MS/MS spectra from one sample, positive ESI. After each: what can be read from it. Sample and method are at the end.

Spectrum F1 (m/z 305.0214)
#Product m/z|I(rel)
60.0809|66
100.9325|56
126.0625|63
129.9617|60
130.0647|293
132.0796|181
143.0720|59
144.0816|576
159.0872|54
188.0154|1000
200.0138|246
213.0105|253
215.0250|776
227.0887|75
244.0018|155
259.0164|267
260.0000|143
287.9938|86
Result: Mass differences fit CH3NO to 260.0000, CH2O2 to 259.0164. Fragments with one fitting formula: 130.0647 C9H8N+, 60.0809 C3H10N+. No formula scored well. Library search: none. Retention 231 s.

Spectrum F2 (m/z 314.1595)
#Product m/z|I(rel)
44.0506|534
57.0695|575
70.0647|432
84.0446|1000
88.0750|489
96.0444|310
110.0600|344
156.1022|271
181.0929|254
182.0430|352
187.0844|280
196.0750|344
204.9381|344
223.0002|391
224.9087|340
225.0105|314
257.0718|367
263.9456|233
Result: Fragments with one fitting formula: 88.0750 C4H10NO+, 84.0446 C4H6NO+, 70.0647 C4H8N+, 57.0695 C4H9+, 44.0506 C2H6N+. Ranked ion formulas (unconfirmed): C15H24NO6+, score 0.38. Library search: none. Retention 235 s.

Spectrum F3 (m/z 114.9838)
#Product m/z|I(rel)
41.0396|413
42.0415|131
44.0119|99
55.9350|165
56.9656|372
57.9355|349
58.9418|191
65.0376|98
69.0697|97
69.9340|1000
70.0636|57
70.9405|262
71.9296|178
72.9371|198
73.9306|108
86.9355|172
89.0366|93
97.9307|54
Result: Mass differences fit C3H6 to 72.9371. No formula scored well. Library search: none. Retention 237 s.

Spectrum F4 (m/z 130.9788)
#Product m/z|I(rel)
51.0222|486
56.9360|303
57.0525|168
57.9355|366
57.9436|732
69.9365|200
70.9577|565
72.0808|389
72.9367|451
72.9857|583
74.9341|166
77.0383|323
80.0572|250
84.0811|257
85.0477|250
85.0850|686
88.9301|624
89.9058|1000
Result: Mass differences fit C2H4O2 to 70.9577, SO3 to 51.0222. No formula scored well. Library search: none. Retention 238 s.

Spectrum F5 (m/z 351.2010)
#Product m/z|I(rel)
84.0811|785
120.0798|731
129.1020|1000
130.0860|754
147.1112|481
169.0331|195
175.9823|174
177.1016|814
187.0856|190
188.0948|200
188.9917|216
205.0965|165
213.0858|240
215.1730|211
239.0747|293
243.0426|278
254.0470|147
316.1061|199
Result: Main product ions: 177.1016 C10H13N2O+, 130.0860 C6H12NO2+, 129.1020 C6H13N2O+, 84.0811 C5H10N+. Ion formula probably C17H27N4O4+. Retention 238 s.
Chance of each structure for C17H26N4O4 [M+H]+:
  phenylalanylglycyllysine, NCCCCC(NC(=O)CNC(=O)C(N)Cc1ccccc1)C(=O)O 0.20
  glycylphenylalanyllysine, NCCCCC(NC(=O)C(Cc1ccccc1)NC(=O)CN)C(=O)O 0.18
  other 0.62

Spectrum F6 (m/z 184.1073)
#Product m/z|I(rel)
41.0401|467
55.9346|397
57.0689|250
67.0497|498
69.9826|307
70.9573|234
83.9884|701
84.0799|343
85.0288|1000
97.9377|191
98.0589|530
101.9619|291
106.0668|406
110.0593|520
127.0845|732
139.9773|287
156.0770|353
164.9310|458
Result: Fragments with one fitting formula: 85.0288 C4H5O2+, 84.0799 C5H10N+, 57.0689 C4H9+. No formula scored well. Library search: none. Retention 239 s.

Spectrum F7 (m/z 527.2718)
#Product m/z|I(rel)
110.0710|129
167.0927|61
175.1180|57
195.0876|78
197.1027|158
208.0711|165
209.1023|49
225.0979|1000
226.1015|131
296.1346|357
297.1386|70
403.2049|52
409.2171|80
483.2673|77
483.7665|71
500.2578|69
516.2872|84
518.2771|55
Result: Ranked ion formulas (unconfirmed): C24H39N4O9+, score 0.13. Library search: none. Retention 241 s.

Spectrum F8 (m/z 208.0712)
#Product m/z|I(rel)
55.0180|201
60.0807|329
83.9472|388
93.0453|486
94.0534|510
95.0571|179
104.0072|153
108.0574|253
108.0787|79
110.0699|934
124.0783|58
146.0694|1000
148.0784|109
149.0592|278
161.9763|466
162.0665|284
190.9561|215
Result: Mass differences fit CH2O2 to 162.0665. Main product ions: 162.0665 C8H8N3O+, 93.0453 C5H5N2+. Likely formula C9H9N3O3 ([M+H]+, ion C9H10N3O3+). Retention 242 s.

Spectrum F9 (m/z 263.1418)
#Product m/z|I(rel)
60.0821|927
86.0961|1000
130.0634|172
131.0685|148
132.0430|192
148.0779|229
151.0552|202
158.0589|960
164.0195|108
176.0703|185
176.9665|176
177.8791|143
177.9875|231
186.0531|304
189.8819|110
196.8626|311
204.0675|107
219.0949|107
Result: Mass differences fit C3H9N to 204.0675. Fragments with one fitting formula: 86.0961 C5H12N+. No formula scored well. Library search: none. Retention 243 s.

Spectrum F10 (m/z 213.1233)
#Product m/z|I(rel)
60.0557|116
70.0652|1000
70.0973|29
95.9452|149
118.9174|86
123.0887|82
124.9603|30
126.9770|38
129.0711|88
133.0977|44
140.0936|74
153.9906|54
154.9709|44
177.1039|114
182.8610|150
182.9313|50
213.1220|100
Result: Fragments: 133.0977 C5H13N2O2+, 70.0652 C4H8N+. Likely formula C10H16N2O3 ([M+H]+, ion C10H17N2O3+). Likely class: Carboxylic acids and derivatives. Retention 245 s.

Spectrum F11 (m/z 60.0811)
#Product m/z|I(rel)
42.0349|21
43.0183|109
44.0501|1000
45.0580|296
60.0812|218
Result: Ion formula probably C3H10N+. Possibly formed in the source. Retention 245 s.

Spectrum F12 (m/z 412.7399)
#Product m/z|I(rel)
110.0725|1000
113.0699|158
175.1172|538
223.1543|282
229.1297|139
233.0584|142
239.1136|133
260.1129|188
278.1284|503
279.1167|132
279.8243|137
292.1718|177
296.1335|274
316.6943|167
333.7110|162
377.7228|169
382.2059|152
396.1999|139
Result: No formula scored well. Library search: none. Retention 246 s.

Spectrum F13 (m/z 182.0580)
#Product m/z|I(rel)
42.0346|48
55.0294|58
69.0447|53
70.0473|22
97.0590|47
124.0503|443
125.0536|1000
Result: Fragments with one fitting formula: 55.0294 C2H3N2+. No formula scored well. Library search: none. Retention 247 s.

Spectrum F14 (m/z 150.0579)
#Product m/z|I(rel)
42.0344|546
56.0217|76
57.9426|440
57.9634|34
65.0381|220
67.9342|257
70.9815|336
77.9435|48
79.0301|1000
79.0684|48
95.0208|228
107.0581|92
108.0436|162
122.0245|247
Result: Fragments with one fitting formula: 42.0344 C2H4N+. No formula scored well. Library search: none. Retention 248 s.

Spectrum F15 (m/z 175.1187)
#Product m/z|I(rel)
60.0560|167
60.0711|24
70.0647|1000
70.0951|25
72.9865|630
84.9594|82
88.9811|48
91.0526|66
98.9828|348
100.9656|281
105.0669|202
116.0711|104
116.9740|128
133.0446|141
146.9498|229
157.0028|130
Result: Main product ions: 116.0711 C5H10NO2+, 105.0669 C3H9N2O2+, 70.0647 C4H8N+. Tentatively Arginine, NC(N)=NCCCC(N)C(=O)O or a related isomer (C6H14N4O2, [M+H]+). Some main peaks are unassigned, so the spectrum may be mixed. Retention 249 s.

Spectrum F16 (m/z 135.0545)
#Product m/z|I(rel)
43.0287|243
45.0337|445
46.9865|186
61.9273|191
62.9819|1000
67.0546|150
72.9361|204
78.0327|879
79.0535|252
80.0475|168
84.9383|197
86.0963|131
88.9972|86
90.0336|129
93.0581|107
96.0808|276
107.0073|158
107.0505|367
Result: Mass differences fit CH3NO to 90.0336. Ion formula probably C7H7N2O+. The call may need more than this one scan. Retention 249 s.

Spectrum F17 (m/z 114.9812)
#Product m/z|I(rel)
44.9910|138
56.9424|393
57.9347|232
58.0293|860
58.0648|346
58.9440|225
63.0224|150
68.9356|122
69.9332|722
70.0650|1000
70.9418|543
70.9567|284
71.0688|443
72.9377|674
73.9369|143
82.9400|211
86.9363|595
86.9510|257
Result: No formula scored well. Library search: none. Retention 252 s.

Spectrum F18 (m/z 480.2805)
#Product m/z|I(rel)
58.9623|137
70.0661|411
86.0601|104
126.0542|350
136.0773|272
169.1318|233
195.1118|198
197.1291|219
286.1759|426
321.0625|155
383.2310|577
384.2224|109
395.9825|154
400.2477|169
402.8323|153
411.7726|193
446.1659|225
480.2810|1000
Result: Main product ions: 384.2224 C17H30N5O5+, 286.1759 C13H24N3O4+, 197.1291 C10H17N2O2+, 195.1118 C10H15N2O2+, 126.0542 C6H8NO2+, 70.0661 C4H8N+. Ion formula probably C23H38N5O6+. Retention 257 s.
Chance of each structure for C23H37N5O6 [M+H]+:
  CCC(C)C(NC(=O)CNC(=O)C1CCCN1C(=O)C1CCCN1C(=O)C1CCCN1)C(=O)O (in silico) 0.11
  other 0.89

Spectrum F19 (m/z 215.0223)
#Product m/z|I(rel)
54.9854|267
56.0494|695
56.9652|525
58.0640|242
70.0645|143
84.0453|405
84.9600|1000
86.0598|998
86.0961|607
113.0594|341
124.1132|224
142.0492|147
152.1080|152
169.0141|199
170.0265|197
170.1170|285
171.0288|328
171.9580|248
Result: Fragments with one fitting formula: 142.0492 C6H8NO3+, 84.0453 C4H6NO+, 56.0494 C3H6N+. No formula scored well. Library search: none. Retention 260 s.

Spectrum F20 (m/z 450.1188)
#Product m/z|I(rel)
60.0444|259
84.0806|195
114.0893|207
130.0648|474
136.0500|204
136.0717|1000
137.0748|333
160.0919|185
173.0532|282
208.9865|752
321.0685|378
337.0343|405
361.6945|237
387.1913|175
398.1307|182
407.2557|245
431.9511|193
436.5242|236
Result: Fragments with one fitting formula: 130.0648 C9H8N+, 84.0806 C5H10N+, 60.0444 C2H6NO+. No formula scored well. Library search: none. Retention 261 s.

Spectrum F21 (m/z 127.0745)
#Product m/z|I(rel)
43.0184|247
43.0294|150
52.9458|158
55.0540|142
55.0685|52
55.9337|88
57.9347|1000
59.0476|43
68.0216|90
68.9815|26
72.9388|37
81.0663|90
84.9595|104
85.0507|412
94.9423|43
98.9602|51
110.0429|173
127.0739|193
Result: Fragments with one fitting formula: 55.0540 C4H7+, 43.0184 C2H3O+. No formula scored well. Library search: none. Retention 264 s.

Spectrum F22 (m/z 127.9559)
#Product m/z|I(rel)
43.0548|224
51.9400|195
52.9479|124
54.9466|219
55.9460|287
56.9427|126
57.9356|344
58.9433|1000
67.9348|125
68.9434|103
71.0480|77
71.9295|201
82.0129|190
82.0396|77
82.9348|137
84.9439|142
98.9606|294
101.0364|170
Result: Reads as inorganic or metal-containing ion. Retention 266 s.

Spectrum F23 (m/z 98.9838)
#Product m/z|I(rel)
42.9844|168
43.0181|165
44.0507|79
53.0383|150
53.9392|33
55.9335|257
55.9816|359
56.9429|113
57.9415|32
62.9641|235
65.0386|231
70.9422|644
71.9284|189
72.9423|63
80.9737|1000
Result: Reads as inorganic or metal-containing ion. Retention 266 s.

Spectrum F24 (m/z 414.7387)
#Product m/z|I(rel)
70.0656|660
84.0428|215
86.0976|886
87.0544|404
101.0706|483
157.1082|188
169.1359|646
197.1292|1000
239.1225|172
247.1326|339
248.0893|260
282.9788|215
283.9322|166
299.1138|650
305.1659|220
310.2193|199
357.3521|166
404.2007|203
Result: Fragments with one fitting formula: 101.0706 C4H9N2O+, 87.0544 C3H7N2O+, 70.0656 C4H8N+. No formula scored well. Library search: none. Retention 268 s.

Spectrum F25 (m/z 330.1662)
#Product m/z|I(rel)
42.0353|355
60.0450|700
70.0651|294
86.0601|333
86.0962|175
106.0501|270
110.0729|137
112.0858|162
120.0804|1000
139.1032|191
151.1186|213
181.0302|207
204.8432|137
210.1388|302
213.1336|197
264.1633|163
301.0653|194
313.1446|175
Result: Fragments with one fitting formula: 120.0804 C8H10N+, 106.0501 C3H8NO3+, 86.0962 C5H12N+, 86.0601 C4H8NO+, 70.0651 C4H8N+, 60.0450 C2H6NO+. No formula scored well. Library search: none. Retention 269 s.

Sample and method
Source: Homo sapiens
Mass spectrometer: 6545 Q-TOF LC/MS
Sample: dose: 5 uL injection; method: reversed-phase LC
Data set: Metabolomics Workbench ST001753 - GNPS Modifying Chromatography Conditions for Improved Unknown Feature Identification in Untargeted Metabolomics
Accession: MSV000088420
